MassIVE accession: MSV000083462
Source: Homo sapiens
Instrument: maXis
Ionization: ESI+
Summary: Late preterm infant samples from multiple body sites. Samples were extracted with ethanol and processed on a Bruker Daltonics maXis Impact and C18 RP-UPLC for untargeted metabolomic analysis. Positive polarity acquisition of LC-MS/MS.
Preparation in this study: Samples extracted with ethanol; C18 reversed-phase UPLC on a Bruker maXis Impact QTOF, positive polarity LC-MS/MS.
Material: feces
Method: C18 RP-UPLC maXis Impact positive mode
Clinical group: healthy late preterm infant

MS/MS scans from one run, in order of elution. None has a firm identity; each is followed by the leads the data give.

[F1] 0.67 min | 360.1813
- 237.066 (5);
- 164.078 (12);
- 163.076 (100) C10H11O2+;
- 149.060 (5) C9H9O2+;
- 106.036 (5);
- 105.034 (70) C7H5O+;
- 86.096 (5)
-> [M+NH4]+ of C20H22O5; best candidate, uncertain: Di(propylene glycol) dibenzoate, CC(COCC(C)OC(=O)c1ccccc1)OC(=O)c1ccccc1. Confidence 0.63.
Possible structures for C20H22O5 [M+NH4]+ (probability): Di(propylene glycol) dibenzoate, CC(COCC(C)OC(=O)c1ccccc1)OC(=O)c1ccccc1, p=0.63; 2-(2-benzoyloxypropoxy)propyl benzoate, CC(COC(=O)c1ccccc1)OCC(C)OC(=O)c1ccccc1, p=0.14; 2-(1-benzoyloxypropan-2-yloxy)propyl benzoate, CC(COC(=O)c1ccccc1)OC(C)COC(=O)c1ccccc1, p=0.06; 3-(3-benzoyloxypropoxy)propyl benzoate, O=C(OCCCOCCCOC(=O)c1ccccc1)c1ccccc1, p=0.04; something else, p=0.13

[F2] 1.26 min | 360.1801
- 215.041 (6);
- 197.013 (5);
- 164.077 (11);
- 163.075 (100) C10H11O2+;
- 149.059 (5) C9H9O2+;
- 106.037 (5);
- 105.033 (75) C7H5O+
-> [M+NH4]+ of C20H22O5; best candidate, uncertain: Di(propylene glycol) dibenzoate, CC(COCC(C)OC(=O)c1ccccc1)OC(=O)c1ccccc1. Confidence 0.63.
Possible structures for C20H22O5 [M+NH4]+ (probability): Di(propylene glycol) dibenzoate, CC(COCC(C)OC(=O)c1ccccc1)OC(=O)c1ccccc1, p=0.63; 2-(2-benzoyloxypropoxy)propyl benzoate, CC(COC(=O)c1ccccc1)OCC(C)OC(=O)c1ccccc1, p=0.14; 2-(1-benzoyloxypropan-2-yloxy)propyl benzoate, CC(COC(=O)c1ccccc1)OC(C)COC(=O)c1ccccc1, p=0.06; 3-(3-benzoyloxypropoxy)propyl benzoate, O=C(OCCCOCCCOC(=O)c1ccccc1)c1ccccc1, p=0.04; something else, p=0.13

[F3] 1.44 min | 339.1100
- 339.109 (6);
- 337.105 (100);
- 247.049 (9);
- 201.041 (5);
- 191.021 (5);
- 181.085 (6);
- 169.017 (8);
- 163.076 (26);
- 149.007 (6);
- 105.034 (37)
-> [M+Na]+ of C18H18O5; best candidate, uncertain: Diethylene glycol dibenzoate, O=C(OCCOCCOC(=O)c1ccccc1)c1ccccc1. What was isolated is the M+2 isotope of that ion. Confidence 0.65.

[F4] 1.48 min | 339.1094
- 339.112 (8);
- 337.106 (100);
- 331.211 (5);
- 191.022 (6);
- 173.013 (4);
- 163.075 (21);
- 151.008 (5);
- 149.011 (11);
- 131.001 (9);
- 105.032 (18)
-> [M+Na]+ of C18H18O5; best candidate, uncertain: Diethylene glycol dibenzoate, O=C(OCCOCCOC(=O)c1ccccc1)c1ccccc1. What was isolated is the M+2 isotope of that ion. Confidence 0.51.

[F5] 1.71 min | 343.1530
- 341.266 (3);
- 257.069 (7);
- 239.060 (3);
- 215.025 (5);
- 179.001 (4);
- 164.079 (11);
- 163.075 (100) C10H11O2+;
- 106.035 (9);
- 105.033 (89) C7H5O+
-> [M+H]+ of C20H22O5; best candidate, uncertain: Di(propylene glycol) dibenzoate, CC(COCC(C)OC(=O)c1ccccc1)OC(=O)c1ccccc1. Confidence 0.60.
Possible structures for C20H22O5 [M+H]+ (probability): Di(propylene glycol) dibenzoate, CC(COCC(C)OC(=O)c1ccccc1)OC(=O)c1ccccc1, p=0.60; 2-(2-benzoyloxypropoxy)propyl benzoate, CC(COC(=O)c1ccccc1)OCC(C)OC(=O)c1ccccc1, p=0.11; 3-(3-benzoyloxypropoxy)propyl benzoate, O=C(OCCCOCCCOC(=O)c1ccccc1)c1ccccc1, p=0.10; 2-(1-benzoyloxypropan-2-yloxy)propyl benzoate, CC(COC(=O)c1ccccc1)OC(C)COC(=O)c1ccccc1, p=0.09; something else, p=0.10

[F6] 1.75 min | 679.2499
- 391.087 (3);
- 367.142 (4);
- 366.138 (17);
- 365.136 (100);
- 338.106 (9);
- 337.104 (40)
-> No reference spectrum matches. Formula candidates: C29H43O18+ (100% of fragment height).

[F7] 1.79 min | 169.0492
- 142.057 (4);
- 141.054 (30) C7H9O3+ loss of CO;
- 127.035 (4);
- 126.031 (28);
- 112.011 (4);
- 111.007 (100) C5H3O3+ loss of C3H6O;
- 97.030 (4);
- 84.960 (8);
- 81.032 (4);
- 68.997 (11) C3HO2+
-> [M+H]+ of C8H8O4; best candidate, uncertain: 2,6-Dimethoxyquinone, COC1=CC(=O)C=C(OC)C1=O. Confidence 0.60.
Possible structures for C8H8O4 [M+H]+ (probability): 2,6-Dimethoxyquinone, COC1=CC(=O)C=C(OC)C1=O, p=0.60; 2,5-Dimethoxy-1,4-benzoquinone, COC1=CC(=O)C(OC)=CC1=O, p=0.14; 4,5-dimethoxycyclohexa-3,5-diene-1,2-dione, COC1=CC(=O)C(=O)C=C1OC, p=0.05; 3,5-dimethoxycyclohexa-3,5-diene-1,2-dione, COC1=CC(=O)C(=O)C(OC)=C1, p=0.04; something else, p=0.17

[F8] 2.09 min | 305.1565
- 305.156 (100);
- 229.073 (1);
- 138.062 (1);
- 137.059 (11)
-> Likely Hexaethylene glycol, OCCOCCOCCOCCOCCOCCO (C12H26O7, [M+Na]+). Another ion of the same compound would help confirm this. Confidence 0.80.

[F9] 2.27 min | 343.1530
- 185.081 (43) C9H13O4+;
- 164.078 (6);
- 163.075 (100) C10H11O2+;
- 163.043 (5);
- 154.063 (15);
- 153.054 (28) C8H9O3+;
- 149.058 (4);
- 125.060 (12) C7H9O2+;
- 106.038 (11);
- 105.033 (96) C7H5O+
-> Ion C20H23O5+, likely [M+H]+ of C20H22O5; structure open. Confidence 0.83.
Possible structures for C20H22O5 [M+H]+ (probability): Di(propylene glycol) dibenzoate, CC(COCC(C)OC(=O)c1ccccc1)OC(=O)c1ccccc1, p=0.30; 2-(2-benzoyloxypropoxy)propyl benzoate, CC(COC(=O)c1ccccc1)OCC(C)OC(=O)c1ccccc1, p=0.19; 3-(3-benzoyloxypropoxy)propyl benzoate, O=C(OCCCOCCCOC(=O)c1ccccc1)c1ccccc1, p=0.10; 2-(1-benzoyloxypropan-2-yloxy)propyl benzoate, CC(COC(=O)c1ccccc1)OC(C)COC(=O)c1ccccc1, p=0.06; something else, p=0.35

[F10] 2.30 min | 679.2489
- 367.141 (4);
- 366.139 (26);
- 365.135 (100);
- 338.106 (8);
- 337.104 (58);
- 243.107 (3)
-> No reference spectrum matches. Formula candidates: C29H43O18+ (100% of fragment height).

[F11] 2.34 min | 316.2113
- 150.062 (11);
- 149.059 (100) C9H9O2+;
- 123.116 (7) C9H15+;
- 105.033 (43) C7H5O+;
- 102.090 (25) C5H12NO+
-> Ion C16H30NO5+, likely [M+H]+ of C16H29NO5; structure open. A better scan would help confirm this. Confidence 0.85.
Possible structures for C16H29NO5 [M+H]+ (probability): COC(=O)CCC(=O)OCCN1C(C)(C)CC(O)CC1(C)C, p=0.09; CC1(C)CC(OC(=O)CCCC(=O)O)CC(C)(C)N1CCO (in silico), p=0.03; something else, p=0.88

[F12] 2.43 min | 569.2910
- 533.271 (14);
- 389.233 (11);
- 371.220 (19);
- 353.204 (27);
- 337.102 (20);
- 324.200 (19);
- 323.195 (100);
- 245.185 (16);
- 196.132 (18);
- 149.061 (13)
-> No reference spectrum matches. Formula candidates: C28H45N2O8S+ (100% of fragment height). Mass differences fit 2 H2O to 533.271, C12H20O10 to 245.185.

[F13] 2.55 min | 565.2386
- 338.115 (3);
- 337.102 (22) C18H18NaO5+;
- 252.128 (14);
- 251.124 (100) C12H20NaO4+
-> Best ion formula, uncertain: C30H38NaO9+. Confidence 0.57.

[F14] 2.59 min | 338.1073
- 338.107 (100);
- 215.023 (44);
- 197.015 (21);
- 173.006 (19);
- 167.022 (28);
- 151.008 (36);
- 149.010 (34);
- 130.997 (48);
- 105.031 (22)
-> Best ion formula, uncertain: C18H18NaO5+. What was isolated is the M+1 isotope of that ion.

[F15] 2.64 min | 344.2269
- 327.200 (9) C14H31O8+ loss of NH3;
- 261.065 (5);
- 177.110 (12);
- 164.076 (13);
- 163.075 (100) C10H11O2+;
- 133.085 (35) C6H13O3+;
- 133.059 (5);
- 106.036 (8);
- 105.032 (87) C7H5O+;
- 89.059 (50) C4H9O2+
-> Likely heptaethylene glycol, OCCOCCOCCOCCOCCOCCOCCO (C14H30O8, [M+NH4]+). Confidence 0.89.
Possible structures for C14H30O8 [M+NH4]+ (probability): heptaethylene glycol, OCCOCCOCCOCCOCCOCCOCCO, p=0.89; something else, p=0.11

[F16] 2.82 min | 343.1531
- 341.269 (3);
- 341.153 (4);
- 285.057 (3);
- 203.059 (6);
- 201.045 (4);
- 164.078 (11);
- 163.075 (100) C10H11O2+;
- 149.058 (6) C9H9O2+;
- 106.035 (5);
- 105.033 (91) C7H5O+
-> [M+H]+ of C20H22O5; best candidate, uncertain: Di(propylene glycol) dibenzoate, CC(COCC(C)OC(=O)c1ccccc1)OC(=O)c1ccccc1. Likely class: Benzene and substituted derivatives. Confidence 0.60.
Possible structures for C20H22O5 [M+H]+ (probability): Di(propylene glycol) dibenzoate, CC(COCC(C)OC(=O)c1ccccc1)OC(=O)c1ccccc1, p=0.60; 2-(2-benzoyloxypropoxy)propyl benzoate, CC(COC(=O)c1ccccc1)OCC(C)OC(=O)c1ccccc1, p=0.11; 3-(3-benzoyloxypropoxy)propyl benzoate, O=C(OCCCOCCCOC(=O)c1ccccc1)c1ccccc1, p=0.10; 2-(1-benzoyloxypropan-2-yloxy)propyl benzoate, CC(COC(=O)c1ccccc1)OC(C)COC(=O)c1ccccc1, p=0.09; something else, p=0.10

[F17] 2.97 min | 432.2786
- 415.250 (21) C18H39O10+ loss of NH3;
- 249.062 (14);
- 233.079 (5);
- 231.056 (8);
- 221.138 (8) C10H21O5+;
- 178.115 (5);
- 177.111 (45) C8H17O4+;
- 133.085 (100) C6H13O3+;
- 107.071 (4) C4H11O3+;
- 89.059 (76) C4H9O2+
-> Likely Nonaethylene glycol, OCCOCCOCCOCCOCCOCCOCCOCCOCCO (C18H38O10, [M+NH4]+). Likely class: Organooxygen compounds. Confidence 0.86.
Possible structures for C18H38O10 [M+NH4]+ (probability): Nonaethylene glycol, OCCOCCOCCOCCOCCOCCOCCOCCOCCO, p=0.86; something else, p=0.14

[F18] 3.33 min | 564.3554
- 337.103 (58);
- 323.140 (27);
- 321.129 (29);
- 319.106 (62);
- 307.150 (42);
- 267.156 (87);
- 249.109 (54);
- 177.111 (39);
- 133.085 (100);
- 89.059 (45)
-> Likely dodecaethylene glycol, OCCOCCOCCOCCOCCOCCOCCOCCOCCOCCOCCOCCO (C24H50O13, [M+NH4]+).

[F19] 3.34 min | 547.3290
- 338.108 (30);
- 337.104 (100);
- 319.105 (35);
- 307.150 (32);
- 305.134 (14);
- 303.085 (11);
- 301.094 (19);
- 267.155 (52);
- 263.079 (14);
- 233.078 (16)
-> Composition C24H51O13+; not identified further. A better scan would help confirm this. Much of the strong signal is not assigned to this ion.

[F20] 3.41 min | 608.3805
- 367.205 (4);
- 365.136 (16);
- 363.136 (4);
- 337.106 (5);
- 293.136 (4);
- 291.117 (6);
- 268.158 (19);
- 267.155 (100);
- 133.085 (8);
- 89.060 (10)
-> Best ion formula, uncertain: C26H58NO14+. Much of the strong signal is not assigned to this ion.

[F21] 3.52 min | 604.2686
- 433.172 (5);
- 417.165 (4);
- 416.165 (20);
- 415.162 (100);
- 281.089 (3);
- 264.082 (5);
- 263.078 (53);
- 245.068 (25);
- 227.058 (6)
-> Best ion formula, uncertain: C30H39N5NaO7+. Another ion of the same compound would help confirm this. Confidence 0.72.

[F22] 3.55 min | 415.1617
- 415.159 (7) C19H27O10+ precursor;
- 281.090 (5) C10H17O9+;
- 264.082 (9);
- 263.078 (100) C10H15O8+;
- 246.071 (8);
- 245.068 (90) C10H13O7+;
- 227.058 (29) C10H11O6+;
- 209.048 (5);
- 189.042 (5)
-> Best ion formula, uncertain: C19H27O10+. Possibly formed in the source. Confidence 0.63.

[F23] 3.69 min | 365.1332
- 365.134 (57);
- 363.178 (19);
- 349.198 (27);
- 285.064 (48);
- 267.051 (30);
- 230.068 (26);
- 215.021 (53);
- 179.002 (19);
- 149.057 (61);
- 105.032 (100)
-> Best ion formula, uncertain: C20H22NaO5+. A better scan would help confirm this.

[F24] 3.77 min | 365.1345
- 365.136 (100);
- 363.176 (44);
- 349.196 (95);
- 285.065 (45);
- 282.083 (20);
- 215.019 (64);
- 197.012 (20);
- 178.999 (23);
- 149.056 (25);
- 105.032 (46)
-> Best ion formula, uncertain: C20H22NaO5+. A better scan would help confirm this.

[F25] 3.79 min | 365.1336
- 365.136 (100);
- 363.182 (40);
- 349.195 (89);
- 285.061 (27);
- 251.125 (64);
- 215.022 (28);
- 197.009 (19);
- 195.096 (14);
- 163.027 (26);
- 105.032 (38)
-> Best ion formula, uncertain: C20H22NaO5+. A better scan would help confirm this.

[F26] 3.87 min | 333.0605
- 333.059 (14);
- 331.207 (7);
- 331.147 (3);
- 215.022 (7);
- 197.011 (4) C4H6N4NaO2S+;
- 179.001 (3);
- 150.062 (12);
- 149.059 (100);
- 106.034 (3);
- 105.032 (26)
-> Likely Sulfadimethoxine, COc1cc(NS(=O)(=O)c2ccc(N)cc2)nc(OC)n1 (C12H14N4O4S, [M+Na]+). Another ion of the same compound would help confirm this. Confidence 0.73.

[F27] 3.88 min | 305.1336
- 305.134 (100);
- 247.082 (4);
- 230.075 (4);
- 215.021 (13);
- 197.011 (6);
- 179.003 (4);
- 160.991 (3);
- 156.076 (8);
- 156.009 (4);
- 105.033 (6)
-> Best ion formula, uncertain: C15H22NaO5+. A better scan would help confirm this.

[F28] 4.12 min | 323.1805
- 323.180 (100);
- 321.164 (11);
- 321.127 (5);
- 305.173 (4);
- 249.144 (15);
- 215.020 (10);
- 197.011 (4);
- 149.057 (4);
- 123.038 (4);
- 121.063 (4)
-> Composition C16H28NaO5+; not identified further. A better scan would help confirm this.

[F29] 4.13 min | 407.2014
- 407.201 (100) C20H32NaO7+ precursor;
- 405.184 (26);
- 389.195 (7) C20H30NaO6+ loss of H2O;
- 293.135 (7) C14H22NaO5+;
- 251.124 (49) C12H20NaO4+;
- 215.021 (6) C8H7O7+;
- 197.012 (6);
- 149.096 (6);
- 149.061 (7) C9H9O2+;
- 123.078 (7) C6H12NaO+
-> Best ion formula, uncertain: C20H32NaO7+. Confidence 0.56.

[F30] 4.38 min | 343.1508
- 291.109 (15);
- 215.020 (6);
- 164.074 (7);
- 163.074 (98) C10H11O2+;
- 149.094 (21) C10H13O+;
- 131.083 (8);
- 125.096 (9) C8H13O+;
- 123.079 (7);
- 106.035 (9);
- 105.032 (100) C7H5O+
-> [M+H]+ of C20H22O5; probably Di(propylene glycol) dibenzoate, CC(COCC(C)OC(=O)c1ccccc1)OC(=O)c1ccccc1 or a near isomer. Confidence 0.85.
Possible structures for C20H22O5 [M+H]+ (probability): Di(propylene glycol) dibenzoate, CC(COCC(C)OC(=O)c1ccccc1)OC(=O)c1ccccc1, p=0.29; 2-(2-benzoyloxypropoxy)propyl benzoate, CC(COC(=O)c1ccccc1)OCC(C)OC(=O)c1ccccc1, p=0.15; 3-(3-benzoyloxypropoxy)propyl benzoate, O=C(OCCCOCCCOC(=O)c1ccccc1)c1ccccc1, p=0.11; 2-(1-benzoyloxypropan-2-yloxy)propyl benzoate, CC(COC(=O)c1ccccc1)OC(C)COC(=O)c1ccccc1, p=0.06; something else, p=0.39
